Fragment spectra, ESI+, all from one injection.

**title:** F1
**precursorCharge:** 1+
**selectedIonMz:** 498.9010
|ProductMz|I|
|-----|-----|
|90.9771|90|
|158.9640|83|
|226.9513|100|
Probably not a sample metabolite as such: salt cluster ion, C7H3O10F6Na6+. (p = 0.96). Retention time: 8.8 min.

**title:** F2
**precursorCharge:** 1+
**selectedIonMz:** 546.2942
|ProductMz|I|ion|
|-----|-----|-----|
|81.0705|6|C6H9+|
|85.1017|9|C6H13+|
|95.0860|16|C7H11+|
|97.1016|5|C7H13+|
|109.1014|10|C8H13+|
|111.1171|4|C8H15+|
|123.1167|5|C9H15+|
|137.1328|4|C10H17+|
|211.2055|26|C14H27O+|
|229.2155|5||
|285.2423|100|C17H33O3+|
|303.2528|13|C17H35O4+|
Tentatively the lipid SQMG 14:0 (C23H44O11S, [M+NH4]+). (p = 0.67). Retention time: 8.7 min.

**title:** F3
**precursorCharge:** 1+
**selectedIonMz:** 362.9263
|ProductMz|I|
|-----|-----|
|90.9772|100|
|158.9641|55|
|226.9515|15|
Probably not a sample metabolite as such: salt cluster ion, C5H5O10Na6+. (p = 0.94). Retention time: 8.5 min.

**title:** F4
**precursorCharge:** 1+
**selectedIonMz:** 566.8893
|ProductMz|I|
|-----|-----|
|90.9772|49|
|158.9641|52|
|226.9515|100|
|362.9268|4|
Reads as inorganic or metal-containing ion. (p = 0.80). Retention time: 8.6 min.

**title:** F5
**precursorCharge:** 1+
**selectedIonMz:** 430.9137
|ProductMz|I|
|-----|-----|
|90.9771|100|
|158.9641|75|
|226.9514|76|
Probably not a sample metabolite as such: salt cluster ion, C6H6O12Na7+. (p = 0.84). Retention time: 8.7 min.

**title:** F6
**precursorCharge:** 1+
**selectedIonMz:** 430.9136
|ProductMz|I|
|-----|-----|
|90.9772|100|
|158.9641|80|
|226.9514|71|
Probably not a sample metabolite as such: salt cluster ion, C6H6O12Na7+. (p = 0.84). Retention time: 8.5 min.

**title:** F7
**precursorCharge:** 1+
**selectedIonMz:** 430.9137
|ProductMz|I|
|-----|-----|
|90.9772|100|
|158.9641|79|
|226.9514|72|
Probably not a sample metabolite as such: salt cluster ion, C6H6O12Na7+. (p = 0.84). Retention time: 8.6 min.

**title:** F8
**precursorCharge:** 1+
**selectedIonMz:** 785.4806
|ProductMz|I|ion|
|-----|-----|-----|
|79.0547|4|C6H7+|
|85.0291|4|C4H5O2+|
|91.0393|3|C3H7O3+|
|91.0545|4|C7H7+|
|93.0705|5|C7H9+|
|99.9355|3||
|105.0705|3|C8H9+|
|107.0858|4|C8H11+|
|308.8408|6||
|507.2574|24|C25H40NaO9+|
|519.2917|10|C27H44NaO8+|
|547.7137|3||
|609.9673|4||
|785.4812|100|C43H70NaO11+ (precursor)|
Tentative composition C43H70NaO11+. (p = 0.56). Retention time: 8.7 min.

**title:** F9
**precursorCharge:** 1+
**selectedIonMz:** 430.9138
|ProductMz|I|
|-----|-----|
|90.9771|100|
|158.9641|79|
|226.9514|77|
Probably not a sample metabolite as such: salt cluster ion, C6H6O12Na7+. (p = 0.84). Retention time: 8.7 min.

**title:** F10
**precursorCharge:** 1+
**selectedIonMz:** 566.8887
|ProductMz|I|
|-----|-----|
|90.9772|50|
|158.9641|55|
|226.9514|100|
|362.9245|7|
Reads as inorganic or metal-containing ion. (p = 0.80). Retention time: 8.6 min.

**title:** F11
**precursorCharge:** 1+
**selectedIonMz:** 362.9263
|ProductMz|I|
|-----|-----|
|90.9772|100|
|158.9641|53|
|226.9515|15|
Probably not a sample metabolite as such: salt cluster ion, C5H5O10Na6+. (p = 0.94). Retention time: 8.7 min.

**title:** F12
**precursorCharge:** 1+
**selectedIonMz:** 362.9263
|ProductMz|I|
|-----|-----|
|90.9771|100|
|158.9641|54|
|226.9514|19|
Reads as inorganic or metal-containing ion. (p = 0.80). Retention time: 8.5 min.

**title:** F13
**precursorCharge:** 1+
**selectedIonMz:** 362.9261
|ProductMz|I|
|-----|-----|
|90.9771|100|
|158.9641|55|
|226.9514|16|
Probably not a sample metabolite as such: salt cluster ion, C5H5O10Na6+. (p = 0.94). Retention time: 8.6 min.

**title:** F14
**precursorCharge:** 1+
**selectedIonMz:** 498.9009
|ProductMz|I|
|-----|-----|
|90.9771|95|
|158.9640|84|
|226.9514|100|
Probably not a sample metabolite as such: salt cluster ion, C7H3O10F6Na6+. (p = 0.96). Retention time: 8.7 min.

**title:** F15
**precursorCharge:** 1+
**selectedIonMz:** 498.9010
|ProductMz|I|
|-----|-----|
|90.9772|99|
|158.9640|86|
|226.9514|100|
Probably not a sample metabolite as such: salt cluster ion, C7H3O10F6Na6+. (p = 0.96). Retention time: 8.6 min.

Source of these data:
Source: Stachytarpheta cayennensis
Mass spectrometer: Q Exactive
Preparation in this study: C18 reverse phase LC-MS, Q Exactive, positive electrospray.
Latitude and longitude as deposited: 21.64 N, 158.07 W
Material: plant
Extract: methanol-water (4:1)
Method: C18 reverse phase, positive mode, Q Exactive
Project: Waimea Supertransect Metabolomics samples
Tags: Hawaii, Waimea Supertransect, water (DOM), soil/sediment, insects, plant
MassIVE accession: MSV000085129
